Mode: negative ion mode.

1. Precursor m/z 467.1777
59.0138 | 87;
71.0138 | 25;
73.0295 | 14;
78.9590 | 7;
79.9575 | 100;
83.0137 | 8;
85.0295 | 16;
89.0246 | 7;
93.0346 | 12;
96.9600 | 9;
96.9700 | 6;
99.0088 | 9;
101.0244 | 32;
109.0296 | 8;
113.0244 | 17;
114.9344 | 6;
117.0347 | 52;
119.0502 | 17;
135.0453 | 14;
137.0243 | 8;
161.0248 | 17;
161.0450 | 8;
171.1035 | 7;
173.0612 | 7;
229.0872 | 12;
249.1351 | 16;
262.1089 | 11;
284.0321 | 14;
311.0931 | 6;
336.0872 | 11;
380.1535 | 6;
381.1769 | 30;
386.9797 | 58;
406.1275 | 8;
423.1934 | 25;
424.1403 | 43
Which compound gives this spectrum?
C19H31O13-; most likely C19H32O13 as [M-H]-. No structure assigned. Collision energy 27.5.
Peak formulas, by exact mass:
- 381.1769 C16H29O10- (C3H2O3 lost)
- 249.1351 C11H21O6-
- 229.0872 C14H13O3-
- 173.0612 C11H9O2-
- 171.1035 C9H15O3-
- 161.0450 C6H9O5-
- 161.0248 C9H5O3-
- 137.0243 C7H5O3-
- 135.0453 C8H7O2-
- 119.0502 C8H7O-
- 117.0347 C8H5O-
- 113.0244 C5H5O3-
- 109.0296 C6H5O2-
- 101.0244 C4H5O3-
- 99.0088 C4H3O3-
- 93.0346 C6H5O-
- 89.0246 C3H5O3-
- 85.0295 C4H5O2-
- 83.0137 C4H3O2-
- 73.0295 C3H5O2-
- 71.0138 C3H3O2-
- 59.0138 C2H3O2-

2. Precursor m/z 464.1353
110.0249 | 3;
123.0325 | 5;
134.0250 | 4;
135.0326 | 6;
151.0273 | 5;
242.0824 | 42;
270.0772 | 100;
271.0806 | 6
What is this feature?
Best ion formula, uncertain: C25H22NO8-. Collision energy 27.5.
Peak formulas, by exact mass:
- 270.0772 C15H12NO4-
- 242.0824 C14H12NO3-

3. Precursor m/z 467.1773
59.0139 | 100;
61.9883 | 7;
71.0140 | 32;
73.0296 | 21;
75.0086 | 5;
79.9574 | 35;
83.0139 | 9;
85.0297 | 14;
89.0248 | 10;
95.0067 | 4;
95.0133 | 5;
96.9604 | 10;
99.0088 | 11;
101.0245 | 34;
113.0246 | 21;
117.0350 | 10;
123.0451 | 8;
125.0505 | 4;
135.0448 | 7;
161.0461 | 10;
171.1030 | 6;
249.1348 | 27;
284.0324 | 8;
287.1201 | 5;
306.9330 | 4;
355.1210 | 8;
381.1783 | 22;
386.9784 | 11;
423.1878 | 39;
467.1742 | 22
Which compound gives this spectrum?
C19H31O13-; most likely C19H32O13 as [M-H]-. No structure assigned. Collision energy 27.5.
Peak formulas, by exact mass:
- 467.1742 C19H31O13- precursor
- 423.1878 C18H31O11- (CO2 lost)
- 381.1783 C16H29O10- (C3H2O3 lost)
- 249.1348 C11H21O6-
- 171.1030 C9H15O3-
- 161.0461 C6H9O5-
- 135.0448 C8H7O2-
- 123.0451 C7H7O2-
- 117.0350 C8H5O-
- 113.0246 C5H5O3-
- 101.0245 C4H5O3-
- 99.0088 C4H3O3-
- 95.0133 C5H3O2-
- 89.0248 C3H5O3-
- 85.0297 C4H5O2-
- 83.0139 C4H3O2-
- 75.0086 C2H3O3-
- 73.0296 C3H5O2-
- 71.0140 C3H3O2-
- 59.0139 C2H3O2-

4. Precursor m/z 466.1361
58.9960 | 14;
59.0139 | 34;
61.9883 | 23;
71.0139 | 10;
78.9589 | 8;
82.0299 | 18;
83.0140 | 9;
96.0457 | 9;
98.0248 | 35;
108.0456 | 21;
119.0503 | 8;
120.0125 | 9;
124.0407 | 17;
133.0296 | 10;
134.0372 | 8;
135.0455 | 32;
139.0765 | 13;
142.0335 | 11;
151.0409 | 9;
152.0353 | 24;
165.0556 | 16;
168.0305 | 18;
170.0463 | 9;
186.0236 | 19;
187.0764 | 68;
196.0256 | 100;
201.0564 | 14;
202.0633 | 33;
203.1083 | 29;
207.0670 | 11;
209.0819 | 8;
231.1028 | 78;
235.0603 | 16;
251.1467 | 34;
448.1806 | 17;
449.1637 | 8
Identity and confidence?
By mass alone: 170.0463 C7H8NO4-, 124.0407 C6H6NO2-, 108.0456 C6H6NO-, 98.0248 C4H4NO2-, 96.0457 C5H6NO-, 83.0140 C4H3O2-, 82.0299 C4H4NO-, 71.0139 C3H3O2-, 59.0139 C2H3O2-. Collision energy 27.5.

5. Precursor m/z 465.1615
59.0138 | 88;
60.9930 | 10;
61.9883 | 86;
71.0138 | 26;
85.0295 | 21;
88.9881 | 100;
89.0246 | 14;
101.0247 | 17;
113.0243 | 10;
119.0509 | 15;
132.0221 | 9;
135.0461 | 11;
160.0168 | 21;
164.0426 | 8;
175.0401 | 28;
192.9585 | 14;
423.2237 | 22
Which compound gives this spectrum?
Best ion formula, uncertain: C19H29O13-. Collision energy 27.5.
Peak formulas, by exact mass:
- 175.0401 C10H7O3-
- 135.0461 C8H7O2-
- 119.0509 C8H7O-
- 113.0243 C5H5O3-
- 101.0247 C4H5O3-
- 89.0246 C3H5O3-
- 88.9881 C2HO4-
- 85.0295 C4H5O2-
- 71.0138 C3H3O2-
- 60.9930 CHO3-
- 59.0138 C2H3O2-

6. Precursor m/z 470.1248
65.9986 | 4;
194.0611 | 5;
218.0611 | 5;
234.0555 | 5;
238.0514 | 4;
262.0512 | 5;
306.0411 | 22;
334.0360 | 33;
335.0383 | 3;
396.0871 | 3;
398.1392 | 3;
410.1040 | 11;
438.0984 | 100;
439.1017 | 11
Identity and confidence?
Best ion formula, uncertain: C27H20NO7-. Collision energy 27.5.
Peak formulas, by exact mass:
- 438.0984 C26H16NO6- (CH4O lost)
- 410.1040 C25H16NO5- (C2H4O2 lost)
- 238.0514 C14H8NO3-
- 234.0555 C15H8NO2-
- 218.0611 C15H8NO-
- 194.0611 C13H8NO-
- 65.9986 C3NO-

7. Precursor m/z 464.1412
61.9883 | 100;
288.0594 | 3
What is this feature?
Candidate ion formulas, none certain: C19H30NO8S2- (100% of fragment height). Collision energy 27.5.

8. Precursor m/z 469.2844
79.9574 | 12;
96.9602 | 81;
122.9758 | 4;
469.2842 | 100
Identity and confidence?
Tentatively CCCCCCCCCCCCCCOCCOCCOCCOCCOS(=O)(=O)O or a related isomer (C22H46O8S, [M-H]-). Class: Organic sulfuric acids and derivatives. Collision energy 27.5.
Candidates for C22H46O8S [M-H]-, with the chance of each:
- 0.51 CCCCCCCCCCCCCCOCCOCCOCCOCCOS(=O)(=O)O
- 0.49 something else
Peak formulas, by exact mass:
- 469.2842 C22H45O8S- precursor
- 122.9758 C2H3O4S-
- 96.9602 HO4S-

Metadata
Study organism: Scutellaria barbata
MS platform: Q Exactive
Study: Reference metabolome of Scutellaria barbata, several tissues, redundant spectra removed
